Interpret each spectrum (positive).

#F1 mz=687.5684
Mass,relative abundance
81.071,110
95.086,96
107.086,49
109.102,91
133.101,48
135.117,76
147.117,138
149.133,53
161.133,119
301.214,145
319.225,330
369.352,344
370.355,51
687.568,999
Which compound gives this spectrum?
Ion formula probably C45H76NaO3+. (p = 0.57). RT 11.8 min.
Assigned peaks: m/z 81.071 C6H9+; m/z 95.086 C7H11+; m/z 107.086 C8H11+; m/z 109.102 C8H13+; m/z 133.101 C10H13+; m/z 135.117 C10H15+; m/z 147.117 C11H15+; m/z 149.133 C11H17+; m/z 161.133 C12H17+; m/z 301.214 C18H30NaO2+; m/z 319.225 C18H32NaO3+; m/z 687.568 C45H76NaO3+ precursor

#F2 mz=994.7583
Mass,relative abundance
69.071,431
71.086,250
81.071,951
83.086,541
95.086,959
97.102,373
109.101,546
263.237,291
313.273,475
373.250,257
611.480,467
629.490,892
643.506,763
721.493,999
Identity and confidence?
Low-mass fragments fit 109.101 C8H13+, 97.102 C7H13+, 95.086 C7H11+, 83.086 C6H11+, 81.071 C6H9+, 71.086 C5H11+, 69.071 C5H9+. No confident formula. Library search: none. RT 11.8 min.

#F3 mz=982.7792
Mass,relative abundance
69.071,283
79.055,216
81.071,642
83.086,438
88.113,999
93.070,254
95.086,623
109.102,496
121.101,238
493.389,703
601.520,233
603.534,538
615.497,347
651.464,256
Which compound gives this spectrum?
Low-mass fragments fit 121.101 C9H13+, 109.102 C8H13+, 95.086 C7H11+, 93.070 C7H9+, 88.113 C5H14N+, 83.086 C6H11+, 81.071 C6H9+, 79.055 C6H7+, 69.071 C5H9+. No confident formula. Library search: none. RT 11.8 min.

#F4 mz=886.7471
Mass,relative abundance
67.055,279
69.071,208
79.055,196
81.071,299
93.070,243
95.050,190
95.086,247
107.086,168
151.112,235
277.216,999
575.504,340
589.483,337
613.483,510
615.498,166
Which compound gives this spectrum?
Ion formula probably C55H100NO7+. RT 11.8 min.
Assigned peaks: m/z 67.055 C5H7+; m/z 69.071 C5H9+; m/z 79.055 C6H7+; m/z 81.071 C6H9+; m/z 93.070 C7H9+; m/z 95.050 C6H7O+; m/z 95.086 C7H11+; m/z 107.086 C8H11+; m/z 151.112 C10H15O+; m/z 277.216 C18H29O2+; m/z 575.504 C37H67O4+; m/z 589.483 C37H65O5+; m/z 613.483 C39H65O5+; m/z 615.498 C39H67O5+

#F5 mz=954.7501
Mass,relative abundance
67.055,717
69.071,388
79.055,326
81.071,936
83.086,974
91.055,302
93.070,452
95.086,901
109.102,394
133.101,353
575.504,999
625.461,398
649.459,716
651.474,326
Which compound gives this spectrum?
Low-mass fragments fit 133.101 C10H13+, 109.102 C8H13+, 95.086 C7H11+, 93.070 C7H9+, 91.055 C7H7+, 83.086 C6H11+, 81.071 C6H9+, 79.055 C6H7+, 69.071 C5H9+, 67.055 C5H7+. Commonly read as 91.055 (benzyl or tropylium), though other structures fit. No confident formula. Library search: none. RT 11.8 min.

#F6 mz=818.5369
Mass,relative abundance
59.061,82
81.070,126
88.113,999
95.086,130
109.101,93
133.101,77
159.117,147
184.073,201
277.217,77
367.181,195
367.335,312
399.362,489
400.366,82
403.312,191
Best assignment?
Low-mass fragments fit 133.101 C10H13+, 109.101 C8H13+, 95.086 C7H11+, 88.113 C5H14N+, 81.070 C6H9+, 59.061 C2H7N2+. No confident formula. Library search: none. RT 11.8 min.

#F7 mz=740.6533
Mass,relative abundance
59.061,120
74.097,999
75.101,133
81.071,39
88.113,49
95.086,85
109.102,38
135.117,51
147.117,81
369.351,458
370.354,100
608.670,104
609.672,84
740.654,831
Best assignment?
Ion formula probably C48H86NO4+. This scan alone may not settle the call. (p = 0.66). RT 11.8 min.
Assigned peaks: m/z 95.086 C7H11+; m/z 135.117 C10H15+; m/z 147.117 C11H15+; m/z 369.351 C27H45+; m/z 740.654 C48H86NO4+ precursor

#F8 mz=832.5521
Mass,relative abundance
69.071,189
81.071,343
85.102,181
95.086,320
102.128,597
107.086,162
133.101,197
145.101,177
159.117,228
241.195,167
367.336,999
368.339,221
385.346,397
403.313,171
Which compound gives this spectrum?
Low-mass fragments fit 145.101 C11H13+, 133.101 C10H13+, 107.086 C8H11+, 102.128 C6H16N+, 95.086 C7H11+, 85.102 C6H13+, 81.071 C6H9+, 69.071 C5H9+. No confident formula. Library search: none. RT 11.8 min.

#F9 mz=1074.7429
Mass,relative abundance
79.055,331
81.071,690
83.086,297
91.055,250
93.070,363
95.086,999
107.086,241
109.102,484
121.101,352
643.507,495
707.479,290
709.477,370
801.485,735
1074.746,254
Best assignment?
Low-mass fragments fit 121.101 C9H13+, 109.102 C8H13+, 107.086 C8H11+, 95.086 C7H11+, 93.070 C7H9+, 91.055 C7H7+, 83.086 C6H11+, 81.071 C6H9+, 79.055 C6H7+. Commonly read as 91.055 (benzyl or tropylium), though other structures fit. No confident formula. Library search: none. RT 11.8 min.

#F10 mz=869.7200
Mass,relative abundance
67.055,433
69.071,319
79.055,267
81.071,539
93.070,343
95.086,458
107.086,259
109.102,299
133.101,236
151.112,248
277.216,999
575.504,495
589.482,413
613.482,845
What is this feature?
Ion formula probably C53H98NaO7+. RT 11.8 min.
Assigned peaks: m/z 67.055 C5H7+; m/z 69.071 C5H9+; m/z 79.055 C6H7+; m/z 81.071 C6H9+; m/z 93.070 C7H9+; m/z 95.086 C7H11+; m/z 107.086 C8H11+; m/z 109.102 C8H13+; m/z 133.101 C10H13+; m/z 151.112 C10H15O+; m/z 613.482 C37H66NaO5+

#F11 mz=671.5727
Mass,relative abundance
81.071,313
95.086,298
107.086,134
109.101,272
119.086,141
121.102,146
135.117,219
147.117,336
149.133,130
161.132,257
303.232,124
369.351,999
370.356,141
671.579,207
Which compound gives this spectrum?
Low-mass fragments fit 149.133 C11H17+, 147.117 C11H15+, 135.117 C10H15+, 121.102 C9H13+, 119.086 C9H11+, 109.101 C8H13+, 107.086 C8H11+, 95.086 C7H11+, 81.071 C6H9+. Formula candidates: C47H75O2+ (score 0.16, explains 96%); C42H75N2O4+ (score 0.08, explains 100%). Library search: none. RT 11.8 min.

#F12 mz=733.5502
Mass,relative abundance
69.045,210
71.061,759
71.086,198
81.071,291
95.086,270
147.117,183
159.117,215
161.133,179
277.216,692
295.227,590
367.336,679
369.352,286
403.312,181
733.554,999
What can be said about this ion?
Ion formula probably C46H78KO4+. This ion alone may not settle the call. (p = 0.66). RT 11.8 min.
Assigned peaks: m/z 71.086 C5H11+; m/z 81.071 C6H9+; m/z 95.086 C7H11+; m/z 147.117 C11H15+; m/z 159.117 C12H15+; m/z 161.133 C12H17+; m/z 277.216 C18H29O2+; m/z 295.227 C18H31O3+; m/z 367.336 C27H43+; m/z 369.352 C27H45+; m/z 733.554 C46H78KO4+ precursor

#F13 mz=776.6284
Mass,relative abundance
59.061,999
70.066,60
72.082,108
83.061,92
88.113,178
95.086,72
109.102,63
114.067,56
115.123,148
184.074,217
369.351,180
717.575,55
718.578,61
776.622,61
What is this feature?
Low-mass fragments fit 115.123 C6H15N2+, 109.102 C8H13+, 95.086 C7H11+, 88.113 C5H14N+, 83.061 C4H7N2+, 72.082 C4H10N+, 70.066 C4H8N+, 59.061 C2H7N2+. No confident formula. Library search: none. RT 11.9 min.

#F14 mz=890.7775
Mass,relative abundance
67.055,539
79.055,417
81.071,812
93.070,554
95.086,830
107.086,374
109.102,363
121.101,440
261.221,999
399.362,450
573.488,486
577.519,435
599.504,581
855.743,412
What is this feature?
Ion formula probably C55H104NO7+. RT 11.9 min.
Assigned peaks: m/z 67.055 C5H7+; m/z 79.055 C6H7+; m/z 81.071 C6H9+; m/z 93.070 C7H9+; m/z 95.086 C7H11+; m/z 107.086 C8H11+; m/z 109.102 C8H13+; m/z 121.101 C9H13+; m/z 261.221 C18H29O+; m/z 399.362 C28H47O+; m/z 573.488 C37H65O4+; m/z 577.519 C37H69O4+; m/z 855.743 C55H99O6+ (loss of H2O + NH3)

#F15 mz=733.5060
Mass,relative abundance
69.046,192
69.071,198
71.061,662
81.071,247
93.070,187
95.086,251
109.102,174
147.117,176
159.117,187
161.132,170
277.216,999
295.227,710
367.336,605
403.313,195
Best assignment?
Low-mass fragments fit 159.117 C12H15+, 109.102 C8H13+, 95.086 C7H11+, 93.070 C7H9+, 81.071 C6H9+, 71.061 C3H7N2+, 69.071 C5H9+, 69.046 C3H5N2+. No confident formula. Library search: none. RT 11.9 min.

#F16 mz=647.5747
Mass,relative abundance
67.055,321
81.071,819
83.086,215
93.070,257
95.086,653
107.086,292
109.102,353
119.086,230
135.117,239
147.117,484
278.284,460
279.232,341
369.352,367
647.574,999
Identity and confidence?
A weak lead: CE 18:3, C45H74O2, [M+H]+. (p = 0.53). RT 11.9 min.
Assigned peaks: m/z 67.055 C5H7+; m/z 81.071 C6H9+; m/z 83.086 C6H11+; m/z 93.070 C7H9+; m/z 95.086 C7H11+; m/z 107.086 C8H11+; m/z 109.102 C8H13+; m/z 119.086 C9H11+; m/z 135.117 C10H15+; m/z 147.117 C11H15+; m/z 279.232 C18H31O2+; m/z 369.352 C27H45+; m/z 647.574 C45H75O2+ precursor

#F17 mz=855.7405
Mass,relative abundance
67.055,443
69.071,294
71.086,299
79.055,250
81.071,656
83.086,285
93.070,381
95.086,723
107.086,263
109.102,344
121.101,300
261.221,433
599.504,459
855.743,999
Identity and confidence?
Low-mass fragments fit 121.101 C9H13+, 109.102 C8H13+, 107.086 C8H11+, 95.086 C7H11+, 93.070 C7H9+, 83.086 C6H11+, 81.071 C6H9+, 79.055 C6H7+, 71.086 C5H11+, 69.071 C5H9+, 67.055 C5H7+. No confident formula. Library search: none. RT 11.9 min.

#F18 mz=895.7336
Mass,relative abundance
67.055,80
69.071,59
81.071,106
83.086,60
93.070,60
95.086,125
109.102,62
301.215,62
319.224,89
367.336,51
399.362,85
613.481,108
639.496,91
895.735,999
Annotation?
Ion formula probably C55H100NaO7+. RT 11.9 min.
Assigned peaks: m/z 67.055 C5H7+; m/z 69.071 C5H9+; m/z 81.071 C6H9+; m/z 83.086 C6H11+; m/z 93.070 C7H9+; m/z 95.086 C7H11+; m/z 109.102 C8H13+; m/z 319.224 C18H32NaO3+; m/z 639.496 C39H68NaO5+; m/z 895.735 C55H100NaO7+ precursor

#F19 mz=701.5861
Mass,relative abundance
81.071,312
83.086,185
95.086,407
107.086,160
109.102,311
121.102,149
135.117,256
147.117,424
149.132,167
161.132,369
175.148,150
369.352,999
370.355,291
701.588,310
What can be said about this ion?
Low-mass fragments fit 135.117 C10H15+, 121.102 C9H13+, 109.102 C8H13+, 107.086 C8H11+, 95.086 C7H11+, 83.086 C6H11+, 81.071 C6H9+. Formula candidates: C48H77O3+ (score 0.27, explains 94%). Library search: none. RT 11.9 min.

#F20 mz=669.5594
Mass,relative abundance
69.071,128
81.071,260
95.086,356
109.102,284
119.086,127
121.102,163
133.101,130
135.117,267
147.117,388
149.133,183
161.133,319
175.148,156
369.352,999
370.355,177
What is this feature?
A weak lead: CE 18:3, C45H74O2, [M+Na]+. This ion alone may not settle the call. (p = 0.56). RT 11.9 min.
Assigned peaks: m/z 69.071 C5H9+; m/z 81.071 C6H9+; m/z 95.086 C7H11+; m/z 109.102 C8H13+; m/z 119.086 C9H11+; m/z 121.102 C9H13+; m/z 133.101 C10H13+; m/z 135.117 C10H15+; m/z 147.117 C11H15+; m/z 149.133 C11H17+; m/z 161.133 C12H17+; m/z 175.148 C13H19+

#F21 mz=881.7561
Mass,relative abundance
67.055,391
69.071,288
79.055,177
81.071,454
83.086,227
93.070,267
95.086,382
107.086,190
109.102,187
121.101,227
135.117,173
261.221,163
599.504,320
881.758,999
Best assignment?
C55H102NaO6+; most likely C55H102O6 as [M+Na]+. No structure assigned. Class: Glycerolipids. This scan alone may not settle the call. (p = 0.85). RT 12.0 min.
Assigned peaks: m/z 67.055 C5H7+; m/z 69.071 C5H9+; m/z 79.055 C6H7+; m/z 81.071 C6H9+; m/z 83.086 C6H11+; m/z 93.070 C7H9+; m/z 95.086 C7H11+; m/z 107.086 C8H11+; m/z 109.102 C8H13+; m/z 121.101 C9H13+; m/z 135.117 C10H15+; m/z 881.758 C55H102NaO6+ precursor

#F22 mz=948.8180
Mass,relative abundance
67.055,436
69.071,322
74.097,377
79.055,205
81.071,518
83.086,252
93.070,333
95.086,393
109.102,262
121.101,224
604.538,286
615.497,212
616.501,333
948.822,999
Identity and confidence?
Ion formula probably C58H110NO8+. (p = 0.78). RT 12.0 min.
Assigned peaks: m/z 67.055 C5H7+; m/z 69.071 C5H9+; m/z 79.055 C6H7+; m/z 81.071 C6H9+; m/z 83.086 C6H11+; m/z 93.070 C7H9+; m/z 95.086 C7H11+; m/z 109.102 C8H13+; m/z 121.101 C9H13+; m/z 948.822 C58H110NO8+ precursor

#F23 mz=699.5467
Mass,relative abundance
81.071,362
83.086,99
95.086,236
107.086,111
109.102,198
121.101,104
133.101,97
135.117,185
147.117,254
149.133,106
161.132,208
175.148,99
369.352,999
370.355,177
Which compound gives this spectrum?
Low-mass fragments fit 149.133 C11H17+, 147.117 C11H15+, 135.117 C10H15+, 133.101 C10H13+, 121.101 C9H13+, 109.102 C8H13+, 107.086 C8H11+, 95.086 C7H11+, 83.086 C6H11+, 81.071 C6H9+. No confident formula. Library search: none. RT 12.0 min.

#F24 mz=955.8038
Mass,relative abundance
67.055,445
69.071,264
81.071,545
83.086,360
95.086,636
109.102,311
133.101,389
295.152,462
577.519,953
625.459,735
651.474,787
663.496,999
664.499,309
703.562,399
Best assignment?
Ion formula probably C59H107N2O7+. This ion alone may not settle the call. (p = 0.85). RT 12.0 min.
Assigned peaks: m/z 67.055 C5H7+; m/z 69.071 C5H9+; m/z 81.071 C6H9+; m/z 83.086 C6H11+; m/z 95.086 C7H11+; m/z 109.102 C8H13+; m/z 133.101 C10H13+; m/z 295.152 C11H23N2O7+; m/z 663.496 C38H67N2O7+; m/z 703.562 C42H75N2O6+

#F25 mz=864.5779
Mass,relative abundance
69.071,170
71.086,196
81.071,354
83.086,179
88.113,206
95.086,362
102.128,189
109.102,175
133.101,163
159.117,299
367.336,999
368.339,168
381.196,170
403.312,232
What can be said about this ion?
Low-mass fragments fit 133.101 C10H13+, 109.102 C8H13+, 102.128 C6H16N+, 95.086 C7H11+, 88.113 C5H14N+, 83.086 C6H11+, 81.071 C6H9+, 71.086 C5H11+, 69.071 C5H9+. No confident formula. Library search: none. RT 12.0 min.

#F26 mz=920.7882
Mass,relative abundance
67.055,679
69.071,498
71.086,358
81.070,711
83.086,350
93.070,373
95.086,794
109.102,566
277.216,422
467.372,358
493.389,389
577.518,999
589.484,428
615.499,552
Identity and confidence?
Ion formula probably C56H106NO8+. RT 12.0 min.
Assigned peaks: m/z 67.055 C5H7+; m/z 69.071 C5H9+; m/z 71.086 C5H11+; m/z 81.070 C6H9+; m/z 83.086 C6H11+; m/z 93.070 C7H9+; m/z 95.086 C7H11+; m/z 109.102 C8H13+; m/z 277.216 C18H29O2+; m/z 493.389 C30H53O5+; m/z 577.518 C37H69O4+; m/z 589.484 C37H65O5+

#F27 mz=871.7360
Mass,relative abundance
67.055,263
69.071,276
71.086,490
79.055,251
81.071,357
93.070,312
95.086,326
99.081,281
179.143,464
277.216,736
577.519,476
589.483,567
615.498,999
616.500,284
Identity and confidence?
C55H99O7+; most likely C55H98O7 as [M+H]+. No structure assigned. Class: Glycerolipids. (p = 0.92). RT 12.0 min.
Assigned peaks: m/z 67.055 C5H7+; m/z 69.071 C5H9+; m/z 71.086 C5H11+; m/z 79.055 C6H7+; m/z 81.071 C6H9+; m/z 93.070 C7H9+; m/z 95.086 C7H11+; m/z 99.081 C6H11O+; m/z 179.143 C12H19O+; m/z 277.216 C18H29O2+; m/z 577.519 C37H69O4+; m/z 589.483 C37H65O5+; m/z 615.498 C39H67O5+

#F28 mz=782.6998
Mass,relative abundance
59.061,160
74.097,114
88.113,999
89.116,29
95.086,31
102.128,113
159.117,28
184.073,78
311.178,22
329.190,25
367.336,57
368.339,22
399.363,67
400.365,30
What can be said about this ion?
Low-mass fragments fit 102.128 C6H16N+, 88.113 C5H14N+, 74.097 C4H12N+, 59.061 C2H7N2+. No confident formula. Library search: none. RT 12.0 min.

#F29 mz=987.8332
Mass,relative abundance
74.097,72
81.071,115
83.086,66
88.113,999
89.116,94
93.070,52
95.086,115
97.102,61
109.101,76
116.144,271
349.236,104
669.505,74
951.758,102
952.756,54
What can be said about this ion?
Ion formula probably C60H111N2O8+. This ion alone may not settle the call. (p = 0.55). RT 12.0 min.
Assigned peaks: m/z 74.097 C4H12N+; m/z 81.071 C6H9+; m/z 83.086 C6H11+; m/z 88.113 C5H14N+; m/z 93.070 C7H9+; m/z 95.086 C7H11+; m/z 97.102 C7H13+; m/z 109.101 C8H13+; m/z 116.144 C7H18N+; m/z 349.236 C16H33N2O6+; m/z 669.505 C37H69N2O8+

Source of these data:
Organism: Homo sapiens
Extract: chloroform/methanol (2:1)
Material: plasma
Title: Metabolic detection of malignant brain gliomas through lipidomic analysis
